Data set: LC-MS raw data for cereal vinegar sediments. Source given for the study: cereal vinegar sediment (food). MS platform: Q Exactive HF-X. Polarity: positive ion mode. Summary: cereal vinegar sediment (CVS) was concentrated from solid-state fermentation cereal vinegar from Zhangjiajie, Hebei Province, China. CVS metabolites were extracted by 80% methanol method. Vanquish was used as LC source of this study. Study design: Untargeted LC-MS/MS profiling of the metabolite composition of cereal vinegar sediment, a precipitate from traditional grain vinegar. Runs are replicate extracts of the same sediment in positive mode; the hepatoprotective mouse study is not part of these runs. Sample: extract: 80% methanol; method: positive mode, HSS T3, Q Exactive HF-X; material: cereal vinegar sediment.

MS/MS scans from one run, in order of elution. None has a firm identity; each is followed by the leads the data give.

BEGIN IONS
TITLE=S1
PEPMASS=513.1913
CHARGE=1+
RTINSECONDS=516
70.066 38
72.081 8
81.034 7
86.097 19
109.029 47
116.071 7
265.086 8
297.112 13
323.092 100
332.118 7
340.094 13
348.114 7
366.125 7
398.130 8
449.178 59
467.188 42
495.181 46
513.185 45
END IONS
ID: Neutral losses: CH2O2 to 467.188, CH2O2 + H2O to 449.178. By mass alone: 116.071 C5H10NO2+, 109.029 C6H5O2+, 86.097 C5H12N+, 81.034 C5H5O+, 72.081 C4H10N+, 70.066 C4H8N+. Often a marker: 86.097 (leucine or isoleucine immonium), 70.066 (proline immonium); isomers are possible.

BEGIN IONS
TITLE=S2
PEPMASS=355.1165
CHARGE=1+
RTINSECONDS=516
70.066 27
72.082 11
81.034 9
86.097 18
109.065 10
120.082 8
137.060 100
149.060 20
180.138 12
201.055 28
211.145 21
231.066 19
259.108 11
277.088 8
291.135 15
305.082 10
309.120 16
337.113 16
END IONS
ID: By mass alone: 120.082 C8H10N+, 109.065 C7H9O+, 86.097 C5H12N+, 81.034 C5H5O+, 72.082 C4H10N+, 70.066 C4H8N+. Often a marker: 86.097 (leucine or isoleucine immonium), 70.066 (proline immonium); isomers are possible. Ranked ion formulas (unconfirmed): C12H23N2O8S+ 0.11.

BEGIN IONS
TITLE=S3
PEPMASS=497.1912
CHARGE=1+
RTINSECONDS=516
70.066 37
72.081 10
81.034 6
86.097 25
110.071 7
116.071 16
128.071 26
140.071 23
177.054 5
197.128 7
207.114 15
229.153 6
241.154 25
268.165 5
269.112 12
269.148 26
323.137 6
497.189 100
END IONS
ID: Tentatively N-lactoyl-phenylalanine, CC(O)C(=O)NC(Cc1ccccc1)C(=O)O (C12H15NO4, [2M+Na]+). Likely class: Carboxylic acids and derivatives. This ion alone may not settle the call. Estimated probability 0.52.
Peak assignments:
70.066 = C4H8N+
72.081 = C4H10N+
81.034 = C5H5O+
86.097 = C5H12N+
116.071 = C5H10NO2+
128.071 = C6H10NO2+
140.071 = C7H10NO2+
177.054 = C8H10NaO3+
197.128 = C8H18N2NaO2+
207.114 = C11H15N2O2+
229.153 = C9H22N2NaO3+
241.154 = C10H22N2NaO3+
269.112 = C10H18N2NaO5+
269.148 = C11H22N2NaO4+
323.137 = C17H20N2NaO3+
497.189 = precursor

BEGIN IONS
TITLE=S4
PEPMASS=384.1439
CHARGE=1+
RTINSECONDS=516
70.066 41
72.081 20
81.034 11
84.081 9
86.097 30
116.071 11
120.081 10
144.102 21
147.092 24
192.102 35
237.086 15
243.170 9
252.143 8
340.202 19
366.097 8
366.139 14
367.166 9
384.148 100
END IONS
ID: By mass alone: 147.092 C9H11N2+, 144.102 C7H14NO2+, 120.081 C8H10N+, 116.071 C5H10NO2+, 86.097 C5H12N+, 84.081 C5H10N+, 81.034 C5H5O+, 72.081 C4H10N+, 70.066 C4H8N+. Often a marker: 120.081 (phenylalanine immonium), 86.097 (leucine or isoleucine immonium), 84.081 (lysine or pipecolate immonium); isomers are possible.

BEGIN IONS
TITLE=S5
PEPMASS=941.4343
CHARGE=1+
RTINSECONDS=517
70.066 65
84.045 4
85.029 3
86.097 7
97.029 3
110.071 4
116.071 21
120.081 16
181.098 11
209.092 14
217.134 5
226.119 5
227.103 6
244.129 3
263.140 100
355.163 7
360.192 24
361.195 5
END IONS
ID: By mass alone: 120.081 C8H10N+, 116.071 C5H10NO2+, 86.097 C5H12N+, 70.066 C4H8N+. Often a marker: 120.081 (phenylalanine immonium), 70.066 (proline immonium); isomers are possible.

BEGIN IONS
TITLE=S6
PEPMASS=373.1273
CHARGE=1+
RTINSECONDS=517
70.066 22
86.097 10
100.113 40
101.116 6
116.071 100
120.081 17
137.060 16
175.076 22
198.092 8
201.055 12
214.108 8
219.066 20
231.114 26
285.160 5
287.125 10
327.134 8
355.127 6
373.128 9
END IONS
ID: By mass alone: 120.081 C8H10N+, 116.071 C5H10NO2+, 100.113 C6H14N+, 86.097 C5H12N+, 70.066 C4H8N+. Often a marker: 120.081 (phenylalanine immonium), 70.066 (proline immonium); isomers are possible.

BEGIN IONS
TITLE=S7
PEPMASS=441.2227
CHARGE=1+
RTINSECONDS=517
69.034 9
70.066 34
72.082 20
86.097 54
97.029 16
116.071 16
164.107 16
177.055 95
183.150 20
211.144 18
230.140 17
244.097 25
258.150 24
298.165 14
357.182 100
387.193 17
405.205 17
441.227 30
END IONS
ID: Neutral losses: 3 H2O to 387.193. By mass alone: 164.107 C10H14NO+, 116.071 C5H10NO2+, 97.029 C5H5O2+, 86.097 C5H12N+, 72.082 C4H10N+, 70.066 C4H8N+, 69.034 C4H5O+. Often a marker: 86.097 (leucine or isoleucine immonium), 70.066 (proline immonium); isomers are possible. Ranked ion formulas (unconfirmed): C21H33N2O8+ 0.43.

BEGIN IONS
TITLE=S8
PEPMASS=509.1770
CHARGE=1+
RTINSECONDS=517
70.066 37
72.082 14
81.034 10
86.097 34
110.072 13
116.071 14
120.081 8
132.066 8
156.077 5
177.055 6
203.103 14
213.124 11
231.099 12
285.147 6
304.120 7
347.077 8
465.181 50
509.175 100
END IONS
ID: By mass alone: 156.077 C6H10N3O2+, 132.066 C5H10NO3+, 120.081 C8H10N+, 116.071 C5H10NO2+, 110.072 C5H8N3+, 86.097 C5H12N+, 81.034 C5H5O+, 72.082 C4H10N+, 70.066 C4H8N+. Often a marker: 120.081 (phenylalanine immonium), 110.072 (histidine immonium), 86.097 (leucine or isoleucine immonium); isomers are possible.

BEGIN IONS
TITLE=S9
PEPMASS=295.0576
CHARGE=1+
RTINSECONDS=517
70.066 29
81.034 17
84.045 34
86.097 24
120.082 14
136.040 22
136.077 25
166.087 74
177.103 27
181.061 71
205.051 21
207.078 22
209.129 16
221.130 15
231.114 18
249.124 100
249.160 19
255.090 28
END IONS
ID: By mass alone: 136.077 C8H10NO+, 86.097 C5H12N+, 84.045 C4H6NO+, 81.034 C5H5O+, 70.066 C4H8N+. Often a marker: 136.077 (tyrosine immonium), 86.097 (leucine or isoleucine immonium), 84.045 (glutamate or glutamine fragment); isomers are possible.

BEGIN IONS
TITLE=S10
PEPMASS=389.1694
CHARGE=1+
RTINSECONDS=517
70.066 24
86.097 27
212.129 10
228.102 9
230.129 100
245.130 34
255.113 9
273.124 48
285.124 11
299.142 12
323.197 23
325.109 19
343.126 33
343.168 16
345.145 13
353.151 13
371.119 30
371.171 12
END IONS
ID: Neutral losses: 2 H2O to 353.151. By mass alone: 86.097 C5H12N+, 70.066 C4H8N+. Often a marker: 86.097 (leucine or isoleucine immonium), 70.066 (proline immonium); isomers are possible.

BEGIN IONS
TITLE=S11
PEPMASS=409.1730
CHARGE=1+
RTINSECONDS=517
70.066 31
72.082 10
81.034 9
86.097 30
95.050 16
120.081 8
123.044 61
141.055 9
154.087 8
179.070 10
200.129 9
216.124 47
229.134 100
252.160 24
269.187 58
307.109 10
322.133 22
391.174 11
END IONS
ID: By mass alone: 141.055 C7H9O3+, 123.044 C7H7O2+, 120.081 C8H10N+, 95.050 C6H7O+, 86.097 C5H12N+, 81.034 C5H5O+, 72.082 C4H10N+, 70.066 C4H8N+. Often a marker: 86.097 (leucine or isoleucine immonium), 70.066 (proline immonium); isomers are possible.

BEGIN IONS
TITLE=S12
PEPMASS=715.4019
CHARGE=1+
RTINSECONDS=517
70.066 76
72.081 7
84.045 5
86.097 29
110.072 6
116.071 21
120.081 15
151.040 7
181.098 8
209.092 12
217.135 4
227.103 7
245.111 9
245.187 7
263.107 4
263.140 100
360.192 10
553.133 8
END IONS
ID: By mass alone: 120.081 C8H10N+, 116.071 C5H10NO2+, 110.072 C5H8N3+, 86.097 C5H12N+, 84.045 C4H6NO+, 72.081 C4H10N+, 70.066 C4H8N+. Often a marker: 86.097 (leucine or isoleucine immonium), 70.066 (proline immonium); isomers are possible.

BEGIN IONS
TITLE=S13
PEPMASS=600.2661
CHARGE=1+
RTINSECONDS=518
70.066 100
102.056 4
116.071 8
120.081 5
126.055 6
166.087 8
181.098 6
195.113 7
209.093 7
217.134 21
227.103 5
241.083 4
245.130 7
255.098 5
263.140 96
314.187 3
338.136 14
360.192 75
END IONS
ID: By mass alone: 126.055 C6H8NO2+, 116.071 C5H10NO2+, 70.066 C4H8N+. Often a marker: 70.066 (proline immonium); isomers are possible.

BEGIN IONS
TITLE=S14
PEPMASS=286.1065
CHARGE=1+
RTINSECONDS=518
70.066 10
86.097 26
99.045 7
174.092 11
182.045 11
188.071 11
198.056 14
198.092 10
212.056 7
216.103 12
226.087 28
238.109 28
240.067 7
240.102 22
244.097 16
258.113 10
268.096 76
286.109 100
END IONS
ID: Ion formula probably C16H16NO4+. A better scan would help confirm this. Estimated probability 0.81.
Peak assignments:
70.066 = C4H8N+
99.045 = C5H7O2+
174.092 = C11H12NO+
182.045 = C8H8NO4+
188.071 = C11H10NO2+ (loss of C5H6O2)
198.056 = C12H8NO2+ (loss of C4H8O2)
198.092 = C13H12NO+ (loss of C3H4O3)
216.103 = C13H14NO2+ (loss of C3H2O2)
226.087 = C14H12NO2+ (loss of C2H4O2)
240.067 = C14H10NO3+ (loss of C2H6O)
240.102 = C15H14NO2+ (loss of CH2O2)
244.097 = C14H14NO3+ (loss of C2H2O)
258.113 = C15H16NO3+ (loss of CO)
286.109 = precursor

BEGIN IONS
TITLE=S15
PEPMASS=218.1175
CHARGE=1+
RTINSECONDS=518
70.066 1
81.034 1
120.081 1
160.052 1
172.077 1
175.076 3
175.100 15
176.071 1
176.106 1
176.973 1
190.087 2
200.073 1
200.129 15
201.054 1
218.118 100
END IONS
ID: Ion formula C13H16NO2+; adduct and structure open. Estimated probability 0.99.
Peak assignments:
81.034 = C5H5O+
120.081 = C8H10N+ (loss of C5H6O2)
172.077 = C11H10NO+ (loss of C2H6O)
175.076 = C11H11O2+ (loss of C2H5N)
175.100 = C11H13NO+•
176.071 = C10H10NO2+ (loss of C3H6)
190.087 = C11H12NO2+ (loss of C2H4)
218.118 = precursor

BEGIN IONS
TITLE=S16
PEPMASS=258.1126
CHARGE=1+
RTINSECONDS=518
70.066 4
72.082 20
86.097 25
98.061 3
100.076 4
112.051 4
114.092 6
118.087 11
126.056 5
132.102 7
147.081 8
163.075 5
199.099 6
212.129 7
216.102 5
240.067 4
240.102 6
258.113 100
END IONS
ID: Ion formula probably C15H16NO3+. Estimated probability 0.71.
Peak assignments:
70.066 = C4H8N+
72.082 = C4H10N+
98.061 = C5H8NO+
100.076 = C5H10NO+
126.056 = C6H8NO2+
147.081 = C10H11O+
163.075 = C10H11O2+ (loss of C5H5NO)
199.099 = C13H13NO+•
216.102 = C13H14NO2+ (loss of C2H2O)
240.102 = C15H14NO2+ (loss of H2O)
258.113 = precursor

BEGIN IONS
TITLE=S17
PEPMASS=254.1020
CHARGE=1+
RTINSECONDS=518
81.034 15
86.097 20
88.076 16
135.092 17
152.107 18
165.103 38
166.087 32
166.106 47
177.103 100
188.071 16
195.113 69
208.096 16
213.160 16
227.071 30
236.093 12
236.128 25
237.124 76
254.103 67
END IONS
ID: Ion formula probably C12H16NO5+. A better scan would help confirm this. Much of the strong signal is not assigned to this ion.

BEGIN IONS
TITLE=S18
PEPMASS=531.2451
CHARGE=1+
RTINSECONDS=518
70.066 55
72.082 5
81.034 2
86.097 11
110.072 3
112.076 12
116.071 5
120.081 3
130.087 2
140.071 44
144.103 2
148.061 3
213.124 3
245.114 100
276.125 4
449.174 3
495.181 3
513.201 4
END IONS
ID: By mass alone: 140.071 C7H10NO2+, 112.076 C6H10NO+, 86.097 C5H12N+, 70.066 C4H8N+. Often a marker: 70.066 (proline immonium); isomers are possible. Ranked ion formulas (unconfirmed): C26H35N4O8+ 0.09.

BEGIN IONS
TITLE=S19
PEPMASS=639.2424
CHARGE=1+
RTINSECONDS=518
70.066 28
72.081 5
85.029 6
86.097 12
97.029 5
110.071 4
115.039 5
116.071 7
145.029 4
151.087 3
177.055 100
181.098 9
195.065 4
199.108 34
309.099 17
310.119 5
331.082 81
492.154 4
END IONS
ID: By mass alone: 116.071 C5H10NO2+, 115.039 C5H7O3+, 86.097 C5H12N+, 85.029 C4H5O2+, 72.081 C4H10N+, 70.066 C4H8N+. Often a marker: 70.066 (proline immonium); isomers are possible.

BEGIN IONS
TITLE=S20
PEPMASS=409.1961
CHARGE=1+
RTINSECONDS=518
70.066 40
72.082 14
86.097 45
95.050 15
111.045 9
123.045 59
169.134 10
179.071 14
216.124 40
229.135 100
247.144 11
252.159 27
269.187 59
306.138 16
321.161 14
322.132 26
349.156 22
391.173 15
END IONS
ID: Ion formula probably C20H29N2O7+. This ion alone may not settle the call. Estimated probability 0.73.
Peak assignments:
70.066 = C4H8N+
72.082 = C4H10N+
86.097 = C5H12N+
95.050 = C6H7O+
111.045 = C6H7O2+
123.045 = C7H7O2+
169.134 = C9H17N2O+
179.071 = C10H11O3+
216.124 = C10H18NO4+
229.135 = C14H17N2O+
269.187 = C14H25N2O3+
306.138 = C19H18N2O2+•
322.132 = C19H18N2O3+•

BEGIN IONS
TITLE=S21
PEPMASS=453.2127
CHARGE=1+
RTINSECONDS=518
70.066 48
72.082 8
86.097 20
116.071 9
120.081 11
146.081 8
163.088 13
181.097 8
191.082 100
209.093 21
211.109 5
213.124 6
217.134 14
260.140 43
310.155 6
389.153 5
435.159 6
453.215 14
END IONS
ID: Likely formula C24H28N4O5 ([M+H]+, ion C24H29N4O5+). Estimated probability 0.81.
Peak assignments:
70.066 = C4H8N+
72.082 = C4H10N+
86.097 = C5H12N+
116.071 = C5H10NO2+
120.081 = C8H10N+
146.081 = C6H12NO3+
163.088 = C9H11N2O+
181.097 = C9H13N2O2+
191.082 = C10H11N2O2+
209.093 = C10H13N2O3+
211.109 = C10H15N2O3+
213.124 = C10H17N2O3+
217.134 = C13H17N2O+
260.140 = C14H18N3O2+
310.155 = C18H20N3O2+
453.215 = precursor

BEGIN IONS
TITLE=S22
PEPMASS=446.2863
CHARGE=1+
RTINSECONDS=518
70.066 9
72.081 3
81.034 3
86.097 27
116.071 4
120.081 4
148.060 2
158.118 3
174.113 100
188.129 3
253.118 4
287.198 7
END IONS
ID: By mass alone: 174.113 C8H16NO3+, 86.097 C5H12N+, 70.066 C4H8N+. Often a marker: 86.097 (leucine or isoleucine immonium); isomers are possible. Ranked ion formulas (unconfirmed): C21H40N3O7+ 0.19.

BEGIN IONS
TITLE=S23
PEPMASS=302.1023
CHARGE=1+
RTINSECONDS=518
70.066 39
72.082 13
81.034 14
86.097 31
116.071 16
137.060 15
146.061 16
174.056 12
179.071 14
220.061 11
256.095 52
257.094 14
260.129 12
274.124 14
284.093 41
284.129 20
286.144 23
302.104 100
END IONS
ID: Likely formula C16H15NO5 ([M+H]+, ion C16H16NO5+). Estimated probability 0.90.
Peak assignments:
70.066 = C4H8N+
72.082 = C4H10N+
81.034 = C5H5O+
116.071 = C5H10NO2+
137.060 = C8H9O2+
146.061 = C9H8NO+
174.056 = C10H8NO2+
179.071 = C10H11O3+
220.061 = C11H10NO4+ (loss of C5H6O)
284.093 = C16H14NO4+ (loss of H2O)
302.104 = precursor

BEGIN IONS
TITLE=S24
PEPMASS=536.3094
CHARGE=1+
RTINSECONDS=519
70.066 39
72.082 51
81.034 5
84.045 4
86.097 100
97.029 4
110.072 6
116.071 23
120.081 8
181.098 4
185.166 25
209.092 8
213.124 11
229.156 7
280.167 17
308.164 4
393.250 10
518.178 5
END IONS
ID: By mass alone: 120.081 C8H10N+, 116.071 C5H10NO2+, 110.072 C5H8N3+, 86.097 C5H12N+, 72.082 C4H10N+, 70.066 C4H8N+. Often a marker: 86.097 (leucine or isoleucine immonium), 70.066 (proline immonium); isomers are possible.

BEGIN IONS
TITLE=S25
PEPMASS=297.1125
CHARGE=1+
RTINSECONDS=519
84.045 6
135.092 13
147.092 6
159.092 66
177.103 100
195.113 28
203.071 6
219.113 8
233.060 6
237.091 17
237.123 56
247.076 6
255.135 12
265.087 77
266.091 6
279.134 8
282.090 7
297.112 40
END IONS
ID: Neutral losses: CH4O to 265.087, C2H4O2 to 237.091. By mass alone: 159.092 C10H11N2+, 147.092 C9H11N2+, 135.092 C8H11N2+, 84.045 C4H6NO+. Often a marker: 159.092 (tryptophan immonium); isomers are possible.
